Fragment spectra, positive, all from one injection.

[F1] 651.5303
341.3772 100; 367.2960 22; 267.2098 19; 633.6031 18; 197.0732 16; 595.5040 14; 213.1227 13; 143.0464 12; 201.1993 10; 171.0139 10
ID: Ion C43H71O4+, likely [M+H-H2O]+ of C43H72O5; structure open. This scan alone may not settle the call. Confidence 0.88. Retention time: 2533 s.
Fragment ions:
- 595.5040: C40H67O3+ loss of C3H4O
- 341.3772: C23H49O+
- 267.2098: C20H27+

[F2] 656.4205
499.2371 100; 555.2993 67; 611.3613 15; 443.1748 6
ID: Ranked ion formulas (unconfirmed): C31H62NO13+ (100% of fragment height). Retention time: 2563 s.

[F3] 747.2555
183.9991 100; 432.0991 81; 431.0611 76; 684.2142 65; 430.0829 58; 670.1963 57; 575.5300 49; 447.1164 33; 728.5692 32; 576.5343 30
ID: Ranked ion formulas (unconfirmed): C35H43N2O16+ (77% of fragment height). Retention time: 2662 s.

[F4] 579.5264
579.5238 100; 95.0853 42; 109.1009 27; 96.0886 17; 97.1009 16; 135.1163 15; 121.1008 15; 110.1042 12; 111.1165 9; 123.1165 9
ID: By mass alone: 135.1163 C10H15+, 123.1165 C9H15+, 121.1008 C9H13+, 111.1165 C8H15+, 109.1009 C8H13+, 97.1009 C7H13+, 95.0853 C7H11+. Retention time: 2692 s.

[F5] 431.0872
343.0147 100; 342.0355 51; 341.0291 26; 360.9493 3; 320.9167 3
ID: Ranked ion formulas (unconfirmed): C21H20O8P+ (83% of fragment height). Retention time: 2696 s.

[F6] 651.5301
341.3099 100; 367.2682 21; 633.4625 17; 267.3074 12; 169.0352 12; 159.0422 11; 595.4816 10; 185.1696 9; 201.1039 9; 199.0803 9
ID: Composition C43H71O4+; not identified further. This scan alone may not settle the call. Much of the strong signal is not assigned to this ion. Retention time: 2713 s.

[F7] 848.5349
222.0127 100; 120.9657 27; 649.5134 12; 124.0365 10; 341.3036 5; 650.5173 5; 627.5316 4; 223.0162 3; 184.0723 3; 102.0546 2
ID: Tentative composition C45H80NNaO10P+. Confidence 0.50. Retention time: 2809 s.
Fragment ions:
- 341.3036: C21H41O3+
- 222.0127: C4H10NNaO6P+
- 124.0365: C4H7NNaO2+
Ranked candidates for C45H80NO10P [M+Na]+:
- CCCCCC=CCC=CCC=CCC=CCCCC(=O)OC(COC(=O)CCCCCCCCCCCCCCCCC)COP(=O)(O)OCCNCC(=O)O 0.45
- something else 0.55

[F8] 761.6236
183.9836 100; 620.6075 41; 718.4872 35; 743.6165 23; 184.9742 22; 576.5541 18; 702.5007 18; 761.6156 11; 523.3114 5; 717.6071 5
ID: Neutral losses: H2O to 743.6165, C2H8NO4P to 620.6075. Retention time: 2815 s.

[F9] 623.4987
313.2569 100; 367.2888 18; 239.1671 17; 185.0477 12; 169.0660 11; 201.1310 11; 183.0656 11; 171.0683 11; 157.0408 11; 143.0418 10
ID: Composition C41H67O4+; not identified further. This scan alone may not settle the call. Much of the strong signal is not assigned to this ion. Retention time: 2942 s.

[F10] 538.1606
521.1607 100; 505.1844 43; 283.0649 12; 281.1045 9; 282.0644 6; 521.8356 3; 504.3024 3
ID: Ranked ion formulas (unconfirmed): C27H28N3O7S+ (82% of fragment height). Retention time: 3115 s.

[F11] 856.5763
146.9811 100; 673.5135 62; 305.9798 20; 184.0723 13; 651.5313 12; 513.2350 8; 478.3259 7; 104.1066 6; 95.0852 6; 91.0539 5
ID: By mass alone: 104.1066 C5H14NO+, 95.0852 C7H11+. Retention time: 3197 s.

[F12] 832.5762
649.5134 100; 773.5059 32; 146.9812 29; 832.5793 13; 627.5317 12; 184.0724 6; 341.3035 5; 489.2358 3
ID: A weak lead: PC 38:4, C46H84NO8P, [M+Na]+. Confidence 0.50. Retention time: 3269 s.
Fragment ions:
- 832.5793: C46H84NNaO8P+ (precursor)
- 773.5059: C43H75NaO8P+ loss of C3H9N
- 341.3035: C21H41O3+
- 146.9812: C2H5NaO4P+

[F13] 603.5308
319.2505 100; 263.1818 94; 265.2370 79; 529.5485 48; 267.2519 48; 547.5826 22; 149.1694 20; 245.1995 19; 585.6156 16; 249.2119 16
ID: Composition C39H71O4+; not identified further. This scan alone may not settle the call. Retention time: 3285 s.

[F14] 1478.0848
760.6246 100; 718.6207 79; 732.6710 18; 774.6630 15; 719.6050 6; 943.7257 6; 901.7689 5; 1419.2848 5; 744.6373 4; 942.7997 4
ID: Tentative composition C82H156N2NaO14P2+. Another ion of the same compound would help confirm this. Much of the strong signal is not assigned to this ion. Retention time: 3350 s.

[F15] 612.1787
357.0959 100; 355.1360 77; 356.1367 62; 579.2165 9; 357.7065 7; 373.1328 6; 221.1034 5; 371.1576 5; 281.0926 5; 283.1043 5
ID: Ranked ion formulas (unconfirmed): C29H30N3O12+ (76% of fragment height). Retention time: 3357 s.

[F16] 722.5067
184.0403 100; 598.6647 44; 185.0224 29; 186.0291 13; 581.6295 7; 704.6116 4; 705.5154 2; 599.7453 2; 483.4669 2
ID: Composition C41H73NO7P+; not identified further. This scan alone may not settle the call. Retention time: 3417 s.

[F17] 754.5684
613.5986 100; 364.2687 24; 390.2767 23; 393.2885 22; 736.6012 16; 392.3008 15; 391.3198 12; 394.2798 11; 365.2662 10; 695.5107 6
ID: Tentative composition C43H81NO7P+. Retention time: 3426 s.

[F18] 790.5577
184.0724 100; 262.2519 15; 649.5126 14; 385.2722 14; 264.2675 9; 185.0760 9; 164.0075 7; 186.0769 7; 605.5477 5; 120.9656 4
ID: Tentative composition C42H81NO10P+. This spectrum alone may not be enough to confirm it. Confidence 0.52. Retention time: 3431 s.
Fragment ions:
- 649.5126: C36H74O7P+
- 605.5477: C39H73O4+
- 385.2722: C25H37O3+
- 264.2675: C18H34N+
- 262.2519: C18H32N+
- 184.0724: C5H15NO4P+

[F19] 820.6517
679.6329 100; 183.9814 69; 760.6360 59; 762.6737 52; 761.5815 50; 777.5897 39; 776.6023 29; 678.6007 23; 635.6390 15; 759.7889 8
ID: Neutral losses: C3H9N to 761.5815, C2H8NO4P to 679.6329. Retention time: 3469 s.

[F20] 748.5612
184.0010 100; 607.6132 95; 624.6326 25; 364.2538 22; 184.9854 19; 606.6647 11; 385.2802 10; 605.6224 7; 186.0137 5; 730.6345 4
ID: Tentative composition C44H79NO6P+. Another ion of the same compound would help confirm this. Much of the strong signal is not assigned to this ion. Retention time: 3470 s.

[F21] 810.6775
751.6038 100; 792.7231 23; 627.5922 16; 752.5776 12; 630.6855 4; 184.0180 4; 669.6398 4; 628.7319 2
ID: Likely the lipid HexCer 42:2;O2 (C48H91NO8, [M+H]+). This scan alone may not settle the call. Confidence 0.78. Retention time: 3528 s.
Fragment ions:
- 751.6038: C45H83O8+ loss of C3H9N

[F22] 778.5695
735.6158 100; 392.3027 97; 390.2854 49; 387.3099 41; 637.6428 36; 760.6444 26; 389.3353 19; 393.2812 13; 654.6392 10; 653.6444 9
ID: Tentative composition C45H81NO7P+. This scan alone may not settle the call. Retention time: 3569 s.

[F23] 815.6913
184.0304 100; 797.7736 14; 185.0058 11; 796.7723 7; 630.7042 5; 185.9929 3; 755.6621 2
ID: A weak lead: SM 42:1;O2, C47H95N2O6P, [M+H]+. Confidence 0.62. Retention time: 3812 s.

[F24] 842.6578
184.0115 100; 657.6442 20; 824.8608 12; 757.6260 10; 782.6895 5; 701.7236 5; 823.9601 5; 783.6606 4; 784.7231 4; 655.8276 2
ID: Tentative composition C48H93NO8P+. Likely class: Glycerophospholipids. This scan alone may not settle the call. Confidence 0.74. Retention time: 3872 s.
Fragment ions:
- 783.6606: C47H92O6P+ loss of CHNO2

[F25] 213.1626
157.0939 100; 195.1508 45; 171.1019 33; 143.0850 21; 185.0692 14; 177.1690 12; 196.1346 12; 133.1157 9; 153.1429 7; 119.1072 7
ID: Composition C16H21+; not identified further. This scan alone may not settle the call. Much of the strong signal is not assigned to this ion. Retention time: 3873 s.

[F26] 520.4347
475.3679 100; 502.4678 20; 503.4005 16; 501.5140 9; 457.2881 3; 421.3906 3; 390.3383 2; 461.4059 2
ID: Ranked ion formulas (unconfirmed): C29H62NO4S+ (41% of fragment height). Retention time: 3901 s.

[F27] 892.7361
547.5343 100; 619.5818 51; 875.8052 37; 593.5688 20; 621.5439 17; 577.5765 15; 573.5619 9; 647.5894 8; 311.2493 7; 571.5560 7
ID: Composition C57H98NO6+; not identified further. This scan alone may not settle the call. Retention time: 4040 s.

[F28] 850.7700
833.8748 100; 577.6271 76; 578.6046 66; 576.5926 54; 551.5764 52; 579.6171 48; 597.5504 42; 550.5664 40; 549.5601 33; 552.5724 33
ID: Tentative composition C53H102NO6+. What was isolated is the M+2 isotope of that ion. Retention time: 4135 s.

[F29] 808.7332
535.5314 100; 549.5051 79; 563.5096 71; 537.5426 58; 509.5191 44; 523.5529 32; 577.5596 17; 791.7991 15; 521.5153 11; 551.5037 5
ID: Tentative composition C50H98NO6+. Retention time: 4154 s.

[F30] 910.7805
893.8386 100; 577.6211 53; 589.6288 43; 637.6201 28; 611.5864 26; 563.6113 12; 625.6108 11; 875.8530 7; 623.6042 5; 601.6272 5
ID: Tentative composition C58H104NO6+. Retention time: 4159 s.

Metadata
Species: Mus musculus
Acquired on: LTQ Orbitrap Velos Pro
Preparation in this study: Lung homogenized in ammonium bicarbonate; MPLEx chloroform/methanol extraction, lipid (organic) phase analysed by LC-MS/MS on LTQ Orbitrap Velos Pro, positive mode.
Material: lung
Time: 7 days
Method: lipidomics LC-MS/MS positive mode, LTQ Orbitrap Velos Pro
Treatment: mock inoculation (PBS)
Data set: Mouse lung lipidomics response to a wild type infectious clone of H7N9 Influenza virus and mutants
